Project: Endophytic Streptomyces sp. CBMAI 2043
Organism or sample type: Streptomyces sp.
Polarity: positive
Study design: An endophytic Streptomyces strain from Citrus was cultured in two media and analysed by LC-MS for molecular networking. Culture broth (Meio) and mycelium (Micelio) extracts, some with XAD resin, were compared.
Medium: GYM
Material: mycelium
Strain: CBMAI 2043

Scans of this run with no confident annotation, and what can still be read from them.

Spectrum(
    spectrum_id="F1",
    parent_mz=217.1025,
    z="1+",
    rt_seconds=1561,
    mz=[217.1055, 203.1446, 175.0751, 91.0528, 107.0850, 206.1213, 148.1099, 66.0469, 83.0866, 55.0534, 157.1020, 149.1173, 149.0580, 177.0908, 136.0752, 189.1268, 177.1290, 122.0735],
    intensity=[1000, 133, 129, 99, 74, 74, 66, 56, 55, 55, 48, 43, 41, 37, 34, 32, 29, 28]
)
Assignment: Low-mass fragments fit 107.0850 C8H11+. No confident formula. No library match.

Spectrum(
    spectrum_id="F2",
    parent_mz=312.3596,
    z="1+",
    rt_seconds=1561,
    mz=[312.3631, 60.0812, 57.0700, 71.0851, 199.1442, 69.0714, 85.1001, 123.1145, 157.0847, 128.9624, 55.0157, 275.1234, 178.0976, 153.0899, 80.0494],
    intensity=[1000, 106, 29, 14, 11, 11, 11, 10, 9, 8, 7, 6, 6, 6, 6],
    label=["C21H46N+ (precursor)", "C3H10N+", "C4H9+", "C5H11+", "", "", "", "", "", "", "", "", "", "", ""]
)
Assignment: Ion formula C21H46N+; adduct and structure open. Class: Organonitrogen compounds. A better scan would help confirm this.
Possible structures for C21H46N [M]+ (probability): 30% trimethyl(octadecyl)azanium, CCCCCCCCCCCCCCCCCC[N+](C)(C)C; 70% none of these

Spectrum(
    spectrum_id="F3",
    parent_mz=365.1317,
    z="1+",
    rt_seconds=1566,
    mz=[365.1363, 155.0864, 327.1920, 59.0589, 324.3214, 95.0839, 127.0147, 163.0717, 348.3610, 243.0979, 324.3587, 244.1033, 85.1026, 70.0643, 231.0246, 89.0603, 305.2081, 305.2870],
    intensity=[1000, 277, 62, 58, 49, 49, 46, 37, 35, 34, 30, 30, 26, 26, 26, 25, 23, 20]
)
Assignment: Low-mass fragments fit 155.0864 C12H11+, 89.0603 C4H9O2+. Candidate ion formulas, none certain: C17H21N2O7+ 0.26. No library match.

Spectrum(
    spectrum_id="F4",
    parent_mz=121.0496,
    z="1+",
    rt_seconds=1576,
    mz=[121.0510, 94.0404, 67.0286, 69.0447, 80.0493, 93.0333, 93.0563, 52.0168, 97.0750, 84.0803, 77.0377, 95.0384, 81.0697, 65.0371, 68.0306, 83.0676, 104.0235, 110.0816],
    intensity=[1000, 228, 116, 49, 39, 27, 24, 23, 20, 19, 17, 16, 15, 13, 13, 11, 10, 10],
    label=["C5H5N4+ (precursor)", "C4H4N3+ (loss of HCN)", "C3H3N2+ (loss of C2H2N2)", "", "", "", "", "", "", "", "", "", "", "", "", "", "", ""]
)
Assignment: Tentatively Purine, c1ncc2nc[nH]c2n1 (C5H4N4, [M+H]+). A better scan would help confirm this.
Possible structures for C5H4N4 [M+H]+ (probability): 66% Purine, c1ncc2nc[nH]c2n1; 3% 2,4,7,8-tetrazabicyclo[4.2.1]nona-1(8),2,4,6(9)-tetraene, C1=NC=Nc2cc1[nH]n2; 31% none of these

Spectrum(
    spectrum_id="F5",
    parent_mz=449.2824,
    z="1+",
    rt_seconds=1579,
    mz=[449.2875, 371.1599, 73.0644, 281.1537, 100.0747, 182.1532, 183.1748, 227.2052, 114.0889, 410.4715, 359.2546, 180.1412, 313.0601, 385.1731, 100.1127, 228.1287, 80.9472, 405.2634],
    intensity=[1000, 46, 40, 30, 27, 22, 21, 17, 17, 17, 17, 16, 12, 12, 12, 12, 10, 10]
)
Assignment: Low-mass fragments fit 100.1127 C6H14N+. No confident formula. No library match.

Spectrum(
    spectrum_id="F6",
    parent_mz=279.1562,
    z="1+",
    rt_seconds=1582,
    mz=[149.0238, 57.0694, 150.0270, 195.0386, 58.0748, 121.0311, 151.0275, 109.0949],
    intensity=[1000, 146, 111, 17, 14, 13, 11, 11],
    label=["C8H5O3+ (loss of C8H18O)", "C4H9+", "", "", "", "", "", ""]
)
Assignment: [M+H]+ of C16H22O4; a weak lead is Dibutyl phthalate, CCCCOC(=O)c1ccccc1C(=O)OCCCC or something close to it. Class: Benzene and substituted derivatives.
Possible structures for C16H22O4 [M+H]+ (probability): 55% Dibutyl phthalate, CCCCOC(=O)c1ccccc1C(=O)OCCCC; 11% Diisobutyl phthalate, CC(C)COC(=O)c1ccccc1C(=O)OCC(C)C; 34% none of these

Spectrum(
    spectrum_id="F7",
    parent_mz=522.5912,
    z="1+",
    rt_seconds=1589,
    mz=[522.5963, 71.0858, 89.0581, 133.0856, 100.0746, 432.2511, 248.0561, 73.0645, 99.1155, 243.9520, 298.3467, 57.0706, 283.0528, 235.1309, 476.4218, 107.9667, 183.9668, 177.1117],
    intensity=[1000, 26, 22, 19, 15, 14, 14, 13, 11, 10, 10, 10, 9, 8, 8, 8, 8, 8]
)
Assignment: Tentative composition C36H76N+.

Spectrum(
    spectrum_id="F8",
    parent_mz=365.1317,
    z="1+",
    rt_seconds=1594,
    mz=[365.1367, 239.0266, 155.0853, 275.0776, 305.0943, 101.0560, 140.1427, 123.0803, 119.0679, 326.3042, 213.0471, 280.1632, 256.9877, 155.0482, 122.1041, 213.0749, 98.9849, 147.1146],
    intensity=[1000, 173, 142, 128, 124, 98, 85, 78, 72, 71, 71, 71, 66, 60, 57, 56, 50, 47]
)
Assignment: Low-mass fragments fit 155.0853 C12H11+, 140.1427 C9H18N+. No confident formula. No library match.

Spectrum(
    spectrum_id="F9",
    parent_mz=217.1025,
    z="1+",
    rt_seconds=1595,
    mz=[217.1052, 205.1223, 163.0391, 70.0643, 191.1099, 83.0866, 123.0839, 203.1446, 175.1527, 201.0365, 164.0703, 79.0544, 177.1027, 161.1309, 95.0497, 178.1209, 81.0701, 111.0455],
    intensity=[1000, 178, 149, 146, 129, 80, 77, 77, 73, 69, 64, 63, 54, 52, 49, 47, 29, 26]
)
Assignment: Low-mass fragments fit 95.0497 C6H7O+, 81.0701 C6H9+, 79.0544 C6H7+. No confident formula. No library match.

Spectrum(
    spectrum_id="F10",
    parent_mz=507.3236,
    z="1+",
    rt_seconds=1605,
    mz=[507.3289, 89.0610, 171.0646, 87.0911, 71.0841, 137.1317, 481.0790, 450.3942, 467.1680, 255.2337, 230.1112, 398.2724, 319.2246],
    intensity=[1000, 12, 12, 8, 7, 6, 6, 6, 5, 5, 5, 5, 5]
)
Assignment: Tentative composition C27H48NaO7+. This ion alone may not settle the call.

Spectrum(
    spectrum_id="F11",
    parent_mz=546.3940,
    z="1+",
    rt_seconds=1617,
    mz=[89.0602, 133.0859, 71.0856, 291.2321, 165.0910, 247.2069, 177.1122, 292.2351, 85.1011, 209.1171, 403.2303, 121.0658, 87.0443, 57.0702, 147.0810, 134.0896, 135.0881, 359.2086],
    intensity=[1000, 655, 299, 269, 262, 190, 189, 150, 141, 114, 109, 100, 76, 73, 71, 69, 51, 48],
    label=["", "", "C5H11+", "C19H31O2+", "C10H13O2+", "C17H27O+", "", "", "C6H13+", "C12H17O3+", "", "C8H9O+", "C4H7O2+", "C4H9+", "C10H11O+", "", "", ""]
)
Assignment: [M+NH4]+ of C29H52O8; a weak lead is CCCCCCCCCc1ccc(OCCOCCOCCOCCOCCOCCOCCO)cc1 or something close to it. Class: Benzene and substituted derivatives.
Possible structures for C29H52O8 [M+NH4]+ (probability): 22% CCCCCCCCCc1ccc(OCCOCCOCCOCCOCCOCCOCCO)cc1; 18% CCCCCCC(C)(C)c1ccc(OCCOCCOCCOCCOCCOCCOCCO)cc1; 60% none of these

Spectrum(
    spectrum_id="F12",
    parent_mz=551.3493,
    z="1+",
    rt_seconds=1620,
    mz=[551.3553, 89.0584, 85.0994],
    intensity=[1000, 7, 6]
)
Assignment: Ion formula C29H52NaO8+; adduct and structure open. This ion alone may not settle the call.

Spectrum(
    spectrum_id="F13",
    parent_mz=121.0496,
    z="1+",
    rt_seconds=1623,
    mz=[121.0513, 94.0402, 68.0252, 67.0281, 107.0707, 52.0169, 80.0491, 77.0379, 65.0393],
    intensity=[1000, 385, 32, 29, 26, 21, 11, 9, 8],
    label=["C5H5N4+ (precursor)", "C4H4N3+ (loss of HCN)", "", "C3H3N2+ (loss of C2H2N2)", "", "", "", "", ""]
)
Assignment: [M+H]+ of C5H4N4, probably Purine, c1ncc2nc[nH]c2n1.
Possible structures for C5H4N4 [M+H]+ (probability): 84% Purine, c1ncc2nc[nH]c2n1; 16% none of these

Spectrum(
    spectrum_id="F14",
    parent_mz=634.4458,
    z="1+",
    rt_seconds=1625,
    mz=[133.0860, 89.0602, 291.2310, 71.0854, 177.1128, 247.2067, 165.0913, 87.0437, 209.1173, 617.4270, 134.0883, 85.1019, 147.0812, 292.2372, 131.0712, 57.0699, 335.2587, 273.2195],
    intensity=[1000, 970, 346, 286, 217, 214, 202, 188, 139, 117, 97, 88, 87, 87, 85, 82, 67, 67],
    label=["C6H13O3+", "C4H9O2+", "C19H31O2+", "C5H11+", "C8H17O4+", "C17H27O+", "C10H13O2+", "C4H7O2+", "C12H17O3+", "C33H61O10+ (loss of NH3)", "", "C6H13+", "C10H11O+", "", "C6H11O3+", "C4H9+", "C21H35O3+", ""]
)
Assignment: Tentatively Nonoxynol-9, CCCCCCCCCc1ccc(OCCOCCOCCOCCOCCOCCOCCOCCOCCO)cc1 (C33H60O10, [M+NH4]+).
Possible structures for C33H60O10 [M+NH4]+ (probability): 53% Nonoxynol-9, CCCCCCCCCc1ccc(OCCOCCOCCOCCOCCOCCOCCOCCOCCO)cc1; 8% CCCCCCC(C)(C)c1ccc(OCCOCCOCCOCCOCCOCCOCCOCCOCCO)cc1; 6% CCC(C)CC(C)(CC)c1ccc(OCCOCCOCCOCCOCCOCCOCCOCCOCCO)cc1; 6% CCC(C)CCC(CC)c1ccc(OCCOCCOCCOCCOCCOCCOCCOCCOCCO)cc1; 27% none of these

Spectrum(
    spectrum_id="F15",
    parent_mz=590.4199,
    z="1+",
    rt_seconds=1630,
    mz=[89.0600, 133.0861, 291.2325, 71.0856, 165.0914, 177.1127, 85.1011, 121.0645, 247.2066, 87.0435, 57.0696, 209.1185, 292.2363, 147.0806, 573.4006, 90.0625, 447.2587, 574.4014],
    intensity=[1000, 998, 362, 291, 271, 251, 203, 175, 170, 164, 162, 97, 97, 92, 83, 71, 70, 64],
    label=["", "", "C19H31O2+", "C5H11+", "C10H13O2+", "", "C6H13+", "C8H9O+", "C17H27O+", "C4H7O2+", "C4H9+", "", "", "C10H11O+", "C31H57O9+ (loss of NH3)", "", "C22H39O9+ (loss of C9H21N)", ""]
)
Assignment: [M+NH4]+ of C31H56O9; a weak lead is CCCCCCCCCc1ccc(OCCOCCOCCOCCOCCOCCOCCOCCO)cc1 or something close to it. Class: Phenol ethers.
Possible structures for C31H56O9 [M+NH4]+ (probability): 30% CCCCCCCCCc1ccc(OCCOCCOCCOCCOCCOCCOCCOCCO)cc1; 20% CCCCCCC(C)(C)c1ccc(OCCOCCOCCOCCOCCOCCOCCOCCO)cc1; 50% none of these

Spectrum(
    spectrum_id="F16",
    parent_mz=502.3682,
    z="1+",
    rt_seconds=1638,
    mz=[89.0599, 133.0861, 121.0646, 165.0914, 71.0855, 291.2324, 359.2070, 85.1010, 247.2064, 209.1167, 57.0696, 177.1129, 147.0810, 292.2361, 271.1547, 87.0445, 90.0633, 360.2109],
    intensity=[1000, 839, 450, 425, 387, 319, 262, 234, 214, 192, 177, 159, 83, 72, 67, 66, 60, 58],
    label=["", "", "C8H9O+", "C10H13O2+", "C5H11+", "", "C18H31O7+ (loss of C9H21N)", "C6H13+", "C17H27O+", "C12H17O3+", "C4H9+", "", "C10H11O+", "", "C14H23O5+", "C4H7O2+", "", ""]
)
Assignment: [M+NH4]+ of C27H48O7; a weak lead is CCCCCCCCCc1ccc(OCCOCCOCCOCCOCCOCCO)cc1 or something close to it. Class: Benzene and substituted derivatives.
Possible structures for C27H48O7 [M+NH4]+ (probability): 21% CCCCCCC(C)(C)c1ccc(OCCOCCOCCOCCOCCOCCO)cc1; 14% CCCCCCCCCc1ccc(OCCOCCOCCOCCOCCOCCO)cc1; 65% none of these

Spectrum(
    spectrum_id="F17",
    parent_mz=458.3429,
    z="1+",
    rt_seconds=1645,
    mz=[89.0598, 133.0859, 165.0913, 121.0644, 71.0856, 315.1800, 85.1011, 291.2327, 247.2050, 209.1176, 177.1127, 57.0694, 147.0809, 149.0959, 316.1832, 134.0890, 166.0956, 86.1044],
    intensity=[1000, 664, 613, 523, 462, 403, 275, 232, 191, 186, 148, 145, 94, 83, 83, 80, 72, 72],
    label=["", "", "C10H13O2+", "C8H9O+", "C5H11+", "C16H27O6+ (loss of C9H21N)", "C6H13+", "", "C17H27O+", "C12H17O3+", "", "C4H9+", "C10H11O+", "C10H13O+", "", "", "", ""]
)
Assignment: [M+NH4]+ of C25H44O6; a weak lead is CCCCCCCCCc1ccc(OCCOCCOCCOCCOCCO)cc1 or something close to it. Class: Benzene and substituted derivatives.
Possible structures for C25H44O6 [M+NH4]+ (probability): 28% CCCCCCC(C)(C)c1ccc(OCCOCCOCCOCCOCCO)cc1; 14% CCCCCCCCCc1ccc(OCCOCCOCCOCCOCCO)cc1; 58% none of these

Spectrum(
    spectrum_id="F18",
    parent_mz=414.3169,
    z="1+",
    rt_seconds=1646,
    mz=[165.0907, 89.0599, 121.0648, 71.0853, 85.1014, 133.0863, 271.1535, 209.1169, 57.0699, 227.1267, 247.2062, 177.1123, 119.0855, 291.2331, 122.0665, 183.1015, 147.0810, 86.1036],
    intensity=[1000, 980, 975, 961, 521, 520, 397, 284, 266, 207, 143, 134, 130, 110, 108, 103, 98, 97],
    label=["C10H13O2+", "", "C8H9O+", "C5H11+", "C6H13+", "", "C14H23O5+ (loss of C9H21N)", "C12H17O3+", "C4H9+", "C12H19O4+ (loss of C11H25NO)", "", "", "C9H11+", "", "", "C10H15O3+", "C10H11O+", ""]
)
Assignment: [M+NH4]+ of C23H40O5; a weak lead is nonoxynol 4, CCCCCCCCCc1ccc(OCCOCCOCCOCCO)cc1 or something close to it.
Possible structures for C23H40O5 [M+NH4]+ (probability): 30% CCCCCCC(C)(C)c1ccc(OCCOCCOCCOCCO)cc1; 15% nonoxynol 4, CCCCCCCCCc1ccc(OCCOCCOCCOCCO)cc1; 55% none of these

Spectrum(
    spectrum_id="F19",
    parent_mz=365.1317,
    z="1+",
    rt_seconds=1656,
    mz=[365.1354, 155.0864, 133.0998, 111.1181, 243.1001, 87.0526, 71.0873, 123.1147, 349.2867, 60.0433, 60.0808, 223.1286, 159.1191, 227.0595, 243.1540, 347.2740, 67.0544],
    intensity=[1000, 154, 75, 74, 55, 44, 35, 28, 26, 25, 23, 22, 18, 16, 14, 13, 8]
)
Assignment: Low-mass fragments fit 155.0864 C12H11+, 60.0808 C3H10N+. No confident formula. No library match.

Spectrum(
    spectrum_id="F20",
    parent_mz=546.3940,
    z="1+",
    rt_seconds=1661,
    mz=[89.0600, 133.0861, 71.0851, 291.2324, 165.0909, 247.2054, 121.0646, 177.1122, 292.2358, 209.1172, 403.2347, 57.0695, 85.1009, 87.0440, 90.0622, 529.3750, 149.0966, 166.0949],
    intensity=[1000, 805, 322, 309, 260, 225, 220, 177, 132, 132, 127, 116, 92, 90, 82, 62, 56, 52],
    label=["", "", "C5H11+", "C19H31O2+", "C10H13O2+", "C17H27O+", "C8H9O+", "", "", "C12H17O3+", "C20H35O8+ (loss of C9H21N)", "C4H9+", "C6H13+", "C4H7O2+", "", "C29H53O8+ (loss of NH3)", "C10H13O+", ""]
)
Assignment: [M+NH4]+ of C29H52O8; a weak lead is CCCCCCCCCc1ccc(OCCOCCOCCOCCOCCOCCOCCO)cc1 or something close to it. Class: Benzene and substituted derivatives.
Possible structures for C29H52O8 [M+NH4]+ (probability): 22% CCCCCCCCCc1ccc(OCCOCCOCCOCCOCCOCCOCCO)cc1; 18% CCCCCCC(C)(C)c1ccc(OCCOCCOCCOCCOCCOCCOCCO)cc1; 60% none of these

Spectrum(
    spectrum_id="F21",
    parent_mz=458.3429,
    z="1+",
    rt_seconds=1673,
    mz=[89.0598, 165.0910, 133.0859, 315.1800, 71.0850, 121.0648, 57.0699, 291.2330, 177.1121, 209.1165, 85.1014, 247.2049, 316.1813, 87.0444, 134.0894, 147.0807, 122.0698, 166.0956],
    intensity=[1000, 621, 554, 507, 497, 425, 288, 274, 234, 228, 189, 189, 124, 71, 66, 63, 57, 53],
    label=["", "C10H13O2+", "", "C16H27O6+ (loss of C9H21N)", "C5H11+", "C8H9O+", "C4H9+", "", "", "C12H17O3+", "C6H13+", "C17H27O+", "", "C4H7O2+", "", "C10H11O+", "", ""]
)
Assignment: [M+NH4]+ of C25H44O6; a weak lead is CCCCCCCCCc1ccc(OCCOCCOCCOCCOCCO)cc1 or something close to it. Class: Benzene and substituted derivatives.
Possible structures for C25H44O6 [M+NH4]+ (probability): 17% CCCCCCCCCc1ccc(OCCOCCOCCOCCOCCO)cc1; 13% CCCCCCC(C)(C)c1ccc(OCCOCCOCCOCCOCCO)cc1; 70% none of these

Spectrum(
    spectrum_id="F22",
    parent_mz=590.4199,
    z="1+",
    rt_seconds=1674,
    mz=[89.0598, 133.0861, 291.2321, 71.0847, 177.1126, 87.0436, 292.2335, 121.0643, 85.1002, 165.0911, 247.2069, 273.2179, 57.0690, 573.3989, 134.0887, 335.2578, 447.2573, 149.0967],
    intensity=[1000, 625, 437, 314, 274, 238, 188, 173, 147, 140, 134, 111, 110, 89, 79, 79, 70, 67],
    label=["", "", "C19H31O2+", "C5H11+", "", "C4H7O2+", "", "C8H9O+", "", "C10H13O2+", "C17H27O+", "", "C4H9+", "C31H57O9+ (loss of NH3)", "", "", "C22H39O9+ (loss of C9H21N)", "C10H13O+"]
)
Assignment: [M+NH4]+ of C31H56O9; a weak lead is CCCCCCCCCc1ccc(OCCOCCOCCOCCOCCOCCOCCOCCO)cc1 or something close to it. Class: Phenol ethers.
Possible structures for C31H56O9 [M+NH4]+ (probability): 30% CCCCCCCCCc1ccc(OCCOCCOCCOCCOCCOCCOCCOCCO)cc1; 20% CCCCCCC(C)(C)c1ccc(OCCOCCOCCOCCOCCOCCOCCOCCO)cc1; 50% none of these

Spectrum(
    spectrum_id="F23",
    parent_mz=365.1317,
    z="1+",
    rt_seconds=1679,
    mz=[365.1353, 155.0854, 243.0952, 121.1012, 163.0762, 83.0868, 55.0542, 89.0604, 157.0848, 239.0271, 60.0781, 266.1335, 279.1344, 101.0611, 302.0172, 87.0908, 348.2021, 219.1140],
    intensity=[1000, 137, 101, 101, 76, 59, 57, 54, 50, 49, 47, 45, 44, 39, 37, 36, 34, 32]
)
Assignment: Losses from the precursor: C3H2O3 to 279.1344. Low-mass fragments fit 155.0854 C12H11+, 121.1012 C9H13+, 89.0604 C4H9O2+, 55.0542 C4H7+. No confident formula. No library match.

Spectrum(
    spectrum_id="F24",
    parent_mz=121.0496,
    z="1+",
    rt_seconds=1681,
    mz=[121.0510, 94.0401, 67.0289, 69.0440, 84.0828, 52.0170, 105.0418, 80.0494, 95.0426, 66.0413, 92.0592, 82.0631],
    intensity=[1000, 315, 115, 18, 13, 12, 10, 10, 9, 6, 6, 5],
    label=["C5H5N4+ (precursor)", "C4H4N3+ (loss of HCN)", "C3H3N2+ (loss of C2H2N2)", "", "", "", "", "", "", "", "", ""]
)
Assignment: [M+H]+ of C5H4N4, probably Purine, c1ncc2nc[nH]c2n1.
Possible structures for C5H4N4 [M+H]+ (probability): 84% Purine, c1ncc2nc[nH]c2n1; 16% none of these

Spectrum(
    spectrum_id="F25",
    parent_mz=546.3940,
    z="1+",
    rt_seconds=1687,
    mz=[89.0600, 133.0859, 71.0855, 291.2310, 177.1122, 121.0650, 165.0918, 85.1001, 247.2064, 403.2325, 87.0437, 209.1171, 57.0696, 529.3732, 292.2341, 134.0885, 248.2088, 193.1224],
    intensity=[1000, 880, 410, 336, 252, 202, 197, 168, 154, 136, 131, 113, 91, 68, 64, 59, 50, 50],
    label=["", "", "C5H11+", "C19H31O2+", "", "C8H9O+", "C10H13O2+", "", "C17H27O+", "C20H35O8+ (loss of C9H21N)", "C4H7O2+", "C12H17O3+", "C4H9+", "C29H53O8+ (loss of NH3)", "", "", "", "C12H17O2+"]
)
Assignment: [M+NH4]+ of C29H52O8; a weak lead is CCCCCCCCCc1ccc(OCCOCCOCCOCCOCCOCCOCCO)cc1 or something close to it. Class: Benzene and substituted derivatives.
Possible structures for C29H52O8 [M+NH4]+ (probability): 22% CCCCCCCCCc1ccc(OCCOCCOCCOCCOCCOCCOCCO)cc1; 18% CCCCCCC(C)(C)c1ccc(OCCOCCOCCOCCOCCOCCOCCO)cc1; 60% none of these
